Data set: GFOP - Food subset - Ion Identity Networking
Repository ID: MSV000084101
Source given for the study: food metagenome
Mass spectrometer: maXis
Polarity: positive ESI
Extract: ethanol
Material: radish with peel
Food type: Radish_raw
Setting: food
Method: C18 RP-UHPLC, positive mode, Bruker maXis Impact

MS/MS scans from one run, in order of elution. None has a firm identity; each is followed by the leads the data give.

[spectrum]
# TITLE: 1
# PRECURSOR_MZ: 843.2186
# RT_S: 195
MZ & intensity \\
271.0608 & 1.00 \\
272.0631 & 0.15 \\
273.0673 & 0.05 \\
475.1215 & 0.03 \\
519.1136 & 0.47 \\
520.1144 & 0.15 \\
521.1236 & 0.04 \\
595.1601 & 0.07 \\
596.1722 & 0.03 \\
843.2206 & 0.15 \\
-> Ion C36H43O23+, likely [M+H]+ of C36H42O23; structure open. Confidence 0.70.
Assigned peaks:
843.2206 C36H43O23+ (precursor)
519.1136 C24H23O13+
271.0608 C15H11O5+

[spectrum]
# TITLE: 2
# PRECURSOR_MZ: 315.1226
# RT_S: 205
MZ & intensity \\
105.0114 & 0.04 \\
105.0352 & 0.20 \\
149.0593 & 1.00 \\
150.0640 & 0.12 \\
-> Likely Diethylene glycol dibenzoate, O=C(OCCOCCOC(=O)c1ccccc1)c1ccccc1 or a close isomer (C18H18O5, [M+H]+). Confidence 0.89.
Chance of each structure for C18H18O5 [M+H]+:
Diethylene glycol dibenzoate, O=C(OCCOCCOC(=O)c1ccccc1)c1ccccc1 (42%)
none of these (58%)
Assigned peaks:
149.0593 C9H9O2+

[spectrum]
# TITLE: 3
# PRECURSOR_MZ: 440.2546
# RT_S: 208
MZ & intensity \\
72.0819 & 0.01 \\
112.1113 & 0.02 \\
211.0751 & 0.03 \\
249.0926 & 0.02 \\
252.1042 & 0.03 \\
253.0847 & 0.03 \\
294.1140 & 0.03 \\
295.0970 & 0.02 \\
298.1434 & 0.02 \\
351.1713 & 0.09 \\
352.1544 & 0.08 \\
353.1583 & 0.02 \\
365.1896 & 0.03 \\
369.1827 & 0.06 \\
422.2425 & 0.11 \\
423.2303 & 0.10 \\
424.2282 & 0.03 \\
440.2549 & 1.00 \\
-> Ion C25H34N3O4+, likely [M+H]+ of C25H33N3O4; structure open.

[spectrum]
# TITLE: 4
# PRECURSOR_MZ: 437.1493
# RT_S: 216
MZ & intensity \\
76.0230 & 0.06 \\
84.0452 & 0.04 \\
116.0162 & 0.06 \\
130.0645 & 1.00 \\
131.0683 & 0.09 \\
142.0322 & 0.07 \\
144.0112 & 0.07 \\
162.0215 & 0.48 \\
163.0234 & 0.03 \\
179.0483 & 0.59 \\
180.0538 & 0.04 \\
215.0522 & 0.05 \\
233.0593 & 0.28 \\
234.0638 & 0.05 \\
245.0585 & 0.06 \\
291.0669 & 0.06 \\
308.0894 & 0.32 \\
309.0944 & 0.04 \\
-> Tentatively O=C(O)CNC(=O)C(CS)NC(=O)CCC(NCc1c[nH]c2ccccc12)C(=O)O or a related isomer (C19H24N4O6S, [M+H]+). Confidence 0.61.
Chance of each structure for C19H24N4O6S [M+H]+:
O=C(O)CNC(=O)C(CS)NC(=O)CCC(NCc1c[nH]c2ccccc12)C(=O)O (20%)
NC(CCC(=O)NC(CSCc1c[nH]c2ccccc12)C(=O)NCC(=O)O)C(=O)O (5%)
none of these (75%)
Assigned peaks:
245.0585 C9H13N2O4S+
215.0522 C13H11OS+
179.0483 C5H11N2O3S+
144.0112 C5H6NO2S+
142.0322 C6H8NOS+
130.0645 C9H8N+
116.0162 C4H6NOS+

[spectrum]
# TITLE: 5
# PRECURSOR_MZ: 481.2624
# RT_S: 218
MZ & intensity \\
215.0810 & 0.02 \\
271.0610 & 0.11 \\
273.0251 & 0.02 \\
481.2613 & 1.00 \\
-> Ion formula probably C20H42NaO11+. Another ion of the same compound would help confirm this.

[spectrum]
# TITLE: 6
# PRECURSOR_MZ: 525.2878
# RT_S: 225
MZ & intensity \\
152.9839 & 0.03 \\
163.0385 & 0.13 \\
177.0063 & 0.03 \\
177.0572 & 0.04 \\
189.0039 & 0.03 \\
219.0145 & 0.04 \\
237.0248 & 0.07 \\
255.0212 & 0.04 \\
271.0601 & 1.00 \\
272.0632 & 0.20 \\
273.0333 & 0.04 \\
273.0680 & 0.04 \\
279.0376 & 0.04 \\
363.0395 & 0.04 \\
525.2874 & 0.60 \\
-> Ion formula probably C22H46NaO12+. Another ion of the same compound would help confirm this.

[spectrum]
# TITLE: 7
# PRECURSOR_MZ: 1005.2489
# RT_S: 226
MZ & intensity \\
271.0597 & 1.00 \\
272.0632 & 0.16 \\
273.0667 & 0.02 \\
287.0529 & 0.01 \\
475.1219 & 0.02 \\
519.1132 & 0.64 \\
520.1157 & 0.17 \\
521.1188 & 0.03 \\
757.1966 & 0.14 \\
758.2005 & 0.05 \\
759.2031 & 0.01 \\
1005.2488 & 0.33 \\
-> Ion formula probably C45H49O26+. Confidence 0.63.
Assigned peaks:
1005.2488 C45H49O26+ (precursor)
757.1966 C36H37O18+
519.1132 C24H23O13+
271.0597 C15H11O5+

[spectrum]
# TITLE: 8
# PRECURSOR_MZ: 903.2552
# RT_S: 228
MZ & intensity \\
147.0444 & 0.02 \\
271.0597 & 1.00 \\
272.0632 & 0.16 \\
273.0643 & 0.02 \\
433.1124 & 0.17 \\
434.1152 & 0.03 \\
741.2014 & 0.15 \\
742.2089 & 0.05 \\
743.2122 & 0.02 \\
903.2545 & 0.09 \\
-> Ion C42H47O22+, likely [M]+ of C42H47O22; structure open. Class: Flavonoids. Confidence 0.92.
Chance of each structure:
O=C(C=Cc1ccc(O)cc1)OCC1OC(Oc2cc3c(OC4OC(CO)C(O)C(O)C4O)cc(=O)cc-3oc2-c2ccc(O)cc2)C(OC2OC(CO)C(O)C(O)C2O)C(O)C1O as [M+H]+ (5%)
O=C(C=Cc1ccc(O)cc1)OCC1OC(OC2C(Oc3cc4c(OC5OC(CO)C(O)C(O)C5O)cc(O)cc4[o+]c3-c3ccc(O)cc3)OC(CO)C(O)C2O)C(O)C(O)C1O as [M]+ (5%)
none of these (90%)
Assigned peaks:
903.2545 C42H47O22+ (precursor)
741.2014 C36H37O17+
433.1124 C21H21O10+
271.0597 C15H11O5+
